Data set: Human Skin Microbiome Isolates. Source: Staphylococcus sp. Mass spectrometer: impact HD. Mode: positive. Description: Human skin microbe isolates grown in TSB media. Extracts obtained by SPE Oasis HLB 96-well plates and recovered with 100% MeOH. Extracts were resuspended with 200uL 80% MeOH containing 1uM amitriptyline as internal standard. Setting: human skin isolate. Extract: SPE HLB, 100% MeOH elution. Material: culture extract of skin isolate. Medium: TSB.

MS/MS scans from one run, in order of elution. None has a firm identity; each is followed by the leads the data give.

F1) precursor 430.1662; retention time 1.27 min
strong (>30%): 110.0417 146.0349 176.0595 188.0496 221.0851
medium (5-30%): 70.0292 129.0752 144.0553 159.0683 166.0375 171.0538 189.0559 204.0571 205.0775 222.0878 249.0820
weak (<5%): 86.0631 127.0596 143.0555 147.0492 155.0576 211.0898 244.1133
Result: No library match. Formula: undetermined. Low-mass fragments fit 144.0553 C8H6N3+, 70.0292 C3H4NO+.

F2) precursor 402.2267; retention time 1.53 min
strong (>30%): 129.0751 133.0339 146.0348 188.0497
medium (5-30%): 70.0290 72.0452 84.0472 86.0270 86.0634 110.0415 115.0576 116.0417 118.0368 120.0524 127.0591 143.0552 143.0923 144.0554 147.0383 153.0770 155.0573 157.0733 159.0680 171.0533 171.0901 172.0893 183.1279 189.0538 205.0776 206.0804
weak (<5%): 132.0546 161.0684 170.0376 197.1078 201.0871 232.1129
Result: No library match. Formula: undetermined. Low-mass fragments fit 153.0770 C6H9N4O+, 144.0554 C8H6N3+, 143.0923 C5H11N4O+, 70.0290 C3H4NO+.

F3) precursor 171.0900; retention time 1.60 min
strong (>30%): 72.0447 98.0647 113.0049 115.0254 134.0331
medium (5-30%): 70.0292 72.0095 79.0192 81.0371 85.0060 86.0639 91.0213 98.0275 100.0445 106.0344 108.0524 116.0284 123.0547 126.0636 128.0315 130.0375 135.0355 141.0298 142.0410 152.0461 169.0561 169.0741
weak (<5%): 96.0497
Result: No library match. Formula: undetermined. Low-mass fragments fit 70.0292 C3H4NO+.

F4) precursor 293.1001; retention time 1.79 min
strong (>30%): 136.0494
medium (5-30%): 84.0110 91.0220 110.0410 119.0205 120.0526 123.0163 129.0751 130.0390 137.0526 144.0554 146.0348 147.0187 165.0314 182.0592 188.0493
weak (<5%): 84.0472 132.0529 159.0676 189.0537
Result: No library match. Tentative formulas, best first: C11H13N6O4+, score 0.18. Low-mass fragments fit 144.0554 C8H6N3+.

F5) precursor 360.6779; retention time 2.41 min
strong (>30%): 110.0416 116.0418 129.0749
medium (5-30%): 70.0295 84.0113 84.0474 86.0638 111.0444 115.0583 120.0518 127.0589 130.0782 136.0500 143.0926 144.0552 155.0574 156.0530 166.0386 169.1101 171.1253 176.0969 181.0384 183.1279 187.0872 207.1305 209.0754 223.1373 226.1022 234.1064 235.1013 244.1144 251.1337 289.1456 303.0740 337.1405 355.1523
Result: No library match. Formula: undetermined. Low-mass fragments fit 144.0552 C8H6N3+, 143.0926 C5H11N4O+, 136.0500 C6H6N3O+.

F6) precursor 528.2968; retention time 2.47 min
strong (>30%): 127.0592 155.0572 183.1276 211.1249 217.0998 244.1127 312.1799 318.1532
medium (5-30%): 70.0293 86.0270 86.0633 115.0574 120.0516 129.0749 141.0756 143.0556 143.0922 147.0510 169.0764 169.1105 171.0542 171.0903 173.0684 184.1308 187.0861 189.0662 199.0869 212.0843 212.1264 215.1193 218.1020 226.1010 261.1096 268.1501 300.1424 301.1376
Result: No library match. Formula: undetermined. Low-mass fragments fit 169.0764 C11H9N2+, 70.0293 C3H4NO+.

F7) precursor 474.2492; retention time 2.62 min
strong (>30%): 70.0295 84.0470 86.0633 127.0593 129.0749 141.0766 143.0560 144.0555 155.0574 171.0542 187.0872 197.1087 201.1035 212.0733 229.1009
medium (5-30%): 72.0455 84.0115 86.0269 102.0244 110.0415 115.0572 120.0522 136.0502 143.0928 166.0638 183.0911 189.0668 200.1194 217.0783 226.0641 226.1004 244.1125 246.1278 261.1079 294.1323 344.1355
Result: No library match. Formula: undetermined. Low-mass fragments fit 144.0555 C8H6N3+, 143.0928 C5H11N4O+, 141.0766 C5H9N4O+.

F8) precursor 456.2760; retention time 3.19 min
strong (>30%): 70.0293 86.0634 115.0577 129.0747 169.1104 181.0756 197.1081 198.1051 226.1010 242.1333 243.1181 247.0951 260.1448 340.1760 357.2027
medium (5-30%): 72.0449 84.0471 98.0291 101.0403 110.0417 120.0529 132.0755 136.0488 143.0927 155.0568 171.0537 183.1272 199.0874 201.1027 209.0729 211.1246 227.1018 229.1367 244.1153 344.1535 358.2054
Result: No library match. Formula: undetermined. Low-mass fragments fit 143.0927 C5H11N4O+, 72.0449 C3H6NO+.

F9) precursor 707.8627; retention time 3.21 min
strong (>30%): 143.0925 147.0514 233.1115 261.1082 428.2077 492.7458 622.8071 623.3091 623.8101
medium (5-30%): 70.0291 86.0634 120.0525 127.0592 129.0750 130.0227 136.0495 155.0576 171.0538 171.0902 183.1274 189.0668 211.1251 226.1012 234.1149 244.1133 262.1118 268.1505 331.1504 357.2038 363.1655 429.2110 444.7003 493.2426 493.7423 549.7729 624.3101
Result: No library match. Formula: undetermined. Low-mass fragments fit 143.0925 C5H11N4O+, 70.0291 C3H4NO+.

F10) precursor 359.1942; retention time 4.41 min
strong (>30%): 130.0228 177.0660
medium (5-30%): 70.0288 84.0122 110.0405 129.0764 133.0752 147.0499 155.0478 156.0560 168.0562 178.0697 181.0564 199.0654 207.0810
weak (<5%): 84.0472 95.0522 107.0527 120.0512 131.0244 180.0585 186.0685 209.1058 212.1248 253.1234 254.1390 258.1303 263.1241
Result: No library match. Formula: undetermined. Low-mass fragments fit 156.0560 C9H6N3+, 70.0288 C3H4NO+.

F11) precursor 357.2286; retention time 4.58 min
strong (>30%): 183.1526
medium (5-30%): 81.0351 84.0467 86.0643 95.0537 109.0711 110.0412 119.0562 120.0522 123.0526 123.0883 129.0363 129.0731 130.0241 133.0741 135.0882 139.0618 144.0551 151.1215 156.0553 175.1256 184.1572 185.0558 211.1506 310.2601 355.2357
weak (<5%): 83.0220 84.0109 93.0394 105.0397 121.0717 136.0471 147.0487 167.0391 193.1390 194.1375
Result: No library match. Formula: undetermined. Low-mass fragments fit 156.0553 C9H6N3+, 144.0551 C8H6N3+, 139.0618 C5H7N4O+.

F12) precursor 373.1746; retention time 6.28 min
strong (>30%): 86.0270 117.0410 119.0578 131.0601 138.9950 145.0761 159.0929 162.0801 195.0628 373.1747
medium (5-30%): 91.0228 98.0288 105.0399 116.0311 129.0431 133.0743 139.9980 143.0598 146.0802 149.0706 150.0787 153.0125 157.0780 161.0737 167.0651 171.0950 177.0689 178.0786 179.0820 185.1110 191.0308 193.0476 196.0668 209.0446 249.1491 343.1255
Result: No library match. Formula: undetermined. Low-mass fragments fit 145.0761 C9H9N2+, 143.0598 C9H7N2+, 131.0601 C8H7N2+.

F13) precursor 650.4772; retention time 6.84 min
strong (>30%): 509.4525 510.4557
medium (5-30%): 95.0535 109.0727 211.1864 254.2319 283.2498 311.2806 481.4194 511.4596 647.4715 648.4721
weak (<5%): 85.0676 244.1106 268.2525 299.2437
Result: Composition C34H69NO8P+; not identified further.

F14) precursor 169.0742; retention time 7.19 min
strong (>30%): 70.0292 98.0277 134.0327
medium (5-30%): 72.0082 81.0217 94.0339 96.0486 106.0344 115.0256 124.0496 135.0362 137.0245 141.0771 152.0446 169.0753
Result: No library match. Formula: undetermined. Low-mass fragments fit 70.0292 C3H4NO+.

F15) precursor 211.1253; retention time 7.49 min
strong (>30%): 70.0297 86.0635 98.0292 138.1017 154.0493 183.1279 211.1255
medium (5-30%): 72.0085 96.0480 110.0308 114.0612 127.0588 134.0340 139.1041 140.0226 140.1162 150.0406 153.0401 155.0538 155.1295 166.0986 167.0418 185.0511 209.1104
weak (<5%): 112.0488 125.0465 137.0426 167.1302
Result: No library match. Formula: undetermined.

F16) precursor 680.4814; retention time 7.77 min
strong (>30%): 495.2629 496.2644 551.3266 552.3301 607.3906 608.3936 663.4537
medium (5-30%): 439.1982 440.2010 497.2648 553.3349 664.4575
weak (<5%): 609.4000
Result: Tentative composition C42H67NO4P+. Another ion of the same compound would help confirm this.
